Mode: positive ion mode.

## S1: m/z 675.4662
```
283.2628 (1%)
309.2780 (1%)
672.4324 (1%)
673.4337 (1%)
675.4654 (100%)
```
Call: Best ion formula, uncertain: C34H68NaO11+. This scan alone may not settle the call. Retention 440 s.

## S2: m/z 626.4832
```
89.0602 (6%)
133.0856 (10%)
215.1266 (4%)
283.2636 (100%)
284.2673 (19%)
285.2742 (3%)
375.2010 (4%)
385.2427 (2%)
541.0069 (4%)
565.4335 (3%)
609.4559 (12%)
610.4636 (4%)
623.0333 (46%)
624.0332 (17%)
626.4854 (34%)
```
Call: [M+NH4]+ of C32H64O10; a weak lead is CCCCCCCCCCCCCCCC(=O)OCCOCCOCCOCCOCCOCCOCCOCCO or something close to it. Retention 441 s.
Peak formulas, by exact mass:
  89.0602: C4H9O2+
  133.0856: C6H13O3+
  283.2636: C18H35O2+
  609.4559: C32H65O10+
  626.4854: precursor
Possible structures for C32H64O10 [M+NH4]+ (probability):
  CCCCCCCCCCCCCCCC(=O)OCCOCCOCCOCCOCCOCCOCCOCCO (0.70)
  not listed (0.30)

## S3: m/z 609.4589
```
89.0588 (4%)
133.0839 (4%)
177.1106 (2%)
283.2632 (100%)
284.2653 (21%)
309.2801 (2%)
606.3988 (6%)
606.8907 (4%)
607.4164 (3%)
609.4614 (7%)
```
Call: Best ion formula, uncertain: C32H65O10+. This scan alone may not settle the call. Retention 442 s.
Peak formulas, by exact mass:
  89.0588: C4H9O2+
  283.2632: C18H35O2+
  609.4614: precursor
Possible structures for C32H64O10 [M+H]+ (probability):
  CCCCCCCCCCCCCCCC(=O)OCCOCCOCCOCCOCCOCCOCCOCCO (0.15)
  not listed (0.85)

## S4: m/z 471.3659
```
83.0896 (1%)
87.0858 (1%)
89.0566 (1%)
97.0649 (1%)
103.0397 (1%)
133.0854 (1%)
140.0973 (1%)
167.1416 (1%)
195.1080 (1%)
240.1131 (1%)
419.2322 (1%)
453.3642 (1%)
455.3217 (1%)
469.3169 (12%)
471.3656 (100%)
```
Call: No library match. No confident formula. Fragments with one fitting formula: 133.0854 C6H13O3+, 97.0649 C6H9O+. Retention 442 s.

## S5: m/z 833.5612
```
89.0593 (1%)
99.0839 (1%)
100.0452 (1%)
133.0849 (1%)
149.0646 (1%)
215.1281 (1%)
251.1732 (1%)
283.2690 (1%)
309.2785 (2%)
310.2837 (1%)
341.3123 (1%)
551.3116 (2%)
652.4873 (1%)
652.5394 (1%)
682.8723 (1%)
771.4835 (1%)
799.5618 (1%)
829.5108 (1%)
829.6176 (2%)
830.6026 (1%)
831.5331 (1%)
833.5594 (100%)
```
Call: Best ion formula, uncertain: C44H81O14+. Retention 443 s.

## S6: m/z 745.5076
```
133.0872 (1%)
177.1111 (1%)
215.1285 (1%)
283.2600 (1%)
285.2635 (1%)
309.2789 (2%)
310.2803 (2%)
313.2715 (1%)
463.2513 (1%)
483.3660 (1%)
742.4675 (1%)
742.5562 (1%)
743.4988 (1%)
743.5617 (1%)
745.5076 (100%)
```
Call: Best ion formula, uncertain: C38H74NaO12+. This scan alone may not settle the call. Retention 445 s.

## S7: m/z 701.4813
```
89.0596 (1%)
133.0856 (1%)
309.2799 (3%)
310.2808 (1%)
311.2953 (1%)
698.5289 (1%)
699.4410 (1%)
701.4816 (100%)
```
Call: Best ion formula, uncertain: C36H70NaO11+. This scan alone may not settle the call. Retention 446 s.

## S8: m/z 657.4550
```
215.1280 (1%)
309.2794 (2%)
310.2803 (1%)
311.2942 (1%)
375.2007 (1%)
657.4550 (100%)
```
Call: [M+Na]+ of C34H66O10; a weak lead is CCCCCCCCC=CCCCCCCCC(=O)OCCOCCOCCOCCOCCOCCOCCOCCO or something close to it. Likely class: Fatty Acyls. Retention 448 s.
Peak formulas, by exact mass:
  215.1280: C11H19O4+
  309.2794: C20H37O2+
  311.2942: C20H39O2+
  375.2007: C18H31O8+
  657.4550: precursor
Possible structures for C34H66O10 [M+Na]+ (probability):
  CCCCCCCCC=CCCCCCCCC(=O)OCCOCCOCCOCCOCCOCCOCCOCCO (0.67)
  not listed (0.33)

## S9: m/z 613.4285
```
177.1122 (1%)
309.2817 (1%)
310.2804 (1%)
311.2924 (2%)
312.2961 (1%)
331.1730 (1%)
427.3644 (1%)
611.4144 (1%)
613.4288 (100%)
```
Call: The ion is C32H62NaO9+. This scan alone may not settle the call. Retention 448 s.

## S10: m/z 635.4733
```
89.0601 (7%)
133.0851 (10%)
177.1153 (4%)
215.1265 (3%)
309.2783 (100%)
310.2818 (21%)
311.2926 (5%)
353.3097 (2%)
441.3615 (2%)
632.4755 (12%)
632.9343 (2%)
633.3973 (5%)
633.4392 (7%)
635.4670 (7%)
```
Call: [M+H]+ of C34H66O10; a weak lead is CCCCCCCCC=CCCCCCCCC(=O)OCCOCCOCCOCCOCCOCCOCCOCCO or something close to it. Retention 448 s.
Peak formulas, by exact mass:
  309.2783: C20H37O2+
  311.2926: C20H39O2+
  635.4670: precursor
Possible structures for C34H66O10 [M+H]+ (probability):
  CCCCCCCCC=CCCCCCCCC(=O)OCCOCCOCCOCCOCCOCCOCCOCCO (0.52)
  not listed (0.48)

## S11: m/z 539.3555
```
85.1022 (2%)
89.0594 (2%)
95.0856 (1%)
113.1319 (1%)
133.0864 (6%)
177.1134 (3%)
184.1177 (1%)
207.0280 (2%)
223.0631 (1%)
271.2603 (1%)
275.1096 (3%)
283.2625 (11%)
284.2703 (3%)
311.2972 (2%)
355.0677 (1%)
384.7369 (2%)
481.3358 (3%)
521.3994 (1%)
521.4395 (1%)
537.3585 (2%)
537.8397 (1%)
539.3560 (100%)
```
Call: Best ion formula, uncertain: C28H52NaO8+. Retention 448 s.
Peak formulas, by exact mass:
  95.0856: C7H11+
  113.1319: C8H17+
  275.1096: C10H20NaO7+
  283.2625: C18H35O2+
  539.3560: precursor

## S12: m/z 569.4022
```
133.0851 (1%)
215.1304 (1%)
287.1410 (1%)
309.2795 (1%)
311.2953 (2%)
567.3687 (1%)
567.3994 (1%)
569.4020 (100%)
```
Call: Best ion formula, uncertain: C30H58NaO8+. This scan alone may not settle the call. Retention 449 s.

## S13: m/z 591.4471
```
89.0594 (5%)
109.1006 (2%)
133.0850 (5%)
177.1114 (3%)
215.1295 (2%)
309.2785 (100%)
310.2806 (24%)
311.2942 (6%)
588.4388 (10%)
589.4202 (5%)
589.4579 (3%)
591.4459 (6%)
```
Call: Ion C32H63O9+, likely [M+H]+ of C32H62O9; structure open. Likely class: Fatty Acyls. Retention 449 s.
Peak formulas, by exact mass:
  309.2785: C20H37O2+
  311.2942: C20H39O2+
  591.4459: precursor
Possible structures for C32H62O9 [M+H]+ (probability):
  CCCCCCCCC=CCCCCCCCC(=O)OCCOCCOCCOCCOCCOCCOCCO (in silico) (0.18)
  not listed (0.82)

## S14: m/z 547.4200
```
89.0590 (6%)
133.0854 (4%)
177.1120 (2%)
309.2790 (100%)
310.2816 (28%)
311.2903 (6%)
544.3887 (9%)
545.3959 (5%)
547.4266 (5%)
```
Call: [M+H]+ of C30H58O8; a weak lead is CCCCCCCCC=CCCCCCCCC(=O)OCCOCCOCCOCCOCCOCCO or something close to it. Retention 450 s.
Peak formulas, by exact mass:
  309.2790: C20H37O2+
Possible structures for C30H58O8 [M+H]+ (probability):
  CCCCCCCCC=CCCCCCCCC(=O)OCCOCCOCCOCCOCCOCCO (0.54)
  not listed (0.46)

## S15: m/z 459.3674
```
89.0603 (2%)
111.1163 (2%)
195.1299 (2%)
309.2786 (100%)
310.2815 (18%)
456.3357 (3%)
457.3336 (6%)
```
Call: Ion C26H51O6+, likely [M+H]+ of C26H50O6; structure open. Likely class: Fatty Acyls. Retention 452 s.
Peak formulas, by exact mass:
  309.2786: C20H37O2+

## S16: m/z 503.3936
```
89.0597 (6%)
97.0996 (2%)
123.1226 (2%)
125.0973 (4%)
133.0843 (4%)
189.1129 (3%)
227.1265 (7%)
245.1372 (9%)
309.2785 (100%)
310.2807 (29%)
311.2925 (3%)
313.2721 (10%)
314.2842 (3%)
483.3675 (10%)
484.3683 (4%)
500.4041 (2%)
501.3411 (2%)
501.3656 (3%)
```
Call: Ion C28H55O7+, likely [M+H]+ of C28H54O7; structure open. Likely class: Fatty Acyls. Retention 453 s.
Peak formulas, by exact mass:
  227.1265: C12H19O4+
  245.1372: C12H21O5+
  309.2785: C20H37O2+
  313.2721: C19H37O3+

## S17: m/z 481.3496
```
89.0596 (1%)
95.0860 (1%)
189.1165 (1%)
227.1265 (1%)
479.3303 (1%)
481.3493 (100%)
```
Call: Tentatively the lipid FA 18:1 ester of tetraethylene glycol (C26H50O6, [M+Na]+). Another ion of the same compound would help confirm this. Retention 455 s.
Peak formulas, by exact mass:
  95.0860: C7H11+
  227.1265: C12H19O4+
  481.3493: precursor

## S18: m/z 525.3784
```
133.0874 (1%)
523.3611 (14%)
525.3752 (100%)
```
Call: Ion C28H54NaO7+, likely [M+Na]+ of C28H54O7; structure open. Retention 455 s.

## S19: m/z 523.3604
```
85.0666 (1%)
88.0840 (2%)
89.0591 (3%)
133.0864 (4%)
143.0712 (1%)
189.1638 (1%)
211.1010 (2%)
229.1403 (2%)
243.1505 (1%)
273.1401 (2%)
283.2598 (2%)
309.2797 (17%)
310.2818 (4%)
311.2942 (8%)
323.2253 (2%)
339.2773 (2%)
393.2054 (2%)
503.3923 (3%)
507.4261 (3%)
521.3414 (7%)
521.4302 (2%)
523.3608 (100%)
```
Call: Best ion formula, uncertain: C28H52NaO7+. This scan alone may not settle the call. Retention 456 s.

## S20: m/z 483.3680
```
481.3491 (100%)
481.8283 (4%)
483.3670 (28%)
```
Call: Best ion formula, uncertain: C28H51O6+. This scan alone may not settle the call. Retention 457 s.

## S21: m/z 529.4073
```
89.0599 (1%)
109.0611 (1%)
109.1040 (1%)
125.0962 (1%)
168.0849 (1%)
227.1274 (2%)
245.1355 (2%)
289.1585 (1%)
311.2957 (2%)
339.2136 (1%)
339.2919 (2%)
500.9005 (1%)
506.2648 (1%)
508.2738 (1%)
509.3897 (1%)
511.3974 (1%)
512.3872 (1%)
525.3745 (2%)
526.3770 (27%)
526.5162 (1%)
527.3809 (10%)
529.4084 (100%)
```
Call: Best ion formula, uncertain: C28H58NaO7+. Another ion of the same compound would help confirm this. Retention 457 s.

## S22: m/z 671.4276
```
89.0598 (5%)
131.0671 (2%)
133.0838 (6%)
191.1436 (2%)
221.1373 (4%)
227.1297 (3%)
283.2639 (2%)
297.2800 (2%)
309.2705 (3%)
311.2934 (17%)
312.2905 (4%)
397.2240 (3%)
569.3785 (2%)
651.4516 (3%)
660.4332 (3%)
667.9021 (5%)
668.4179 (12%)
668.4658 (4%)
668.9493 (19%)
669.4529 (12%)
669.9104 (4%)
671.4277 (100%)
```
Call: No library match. No confident formula. Fragments with one fitting formula: 89.0598 C4H9O2+. Possible markers: 89.0598 (polyethylene glycol unit). Retention 458 s.
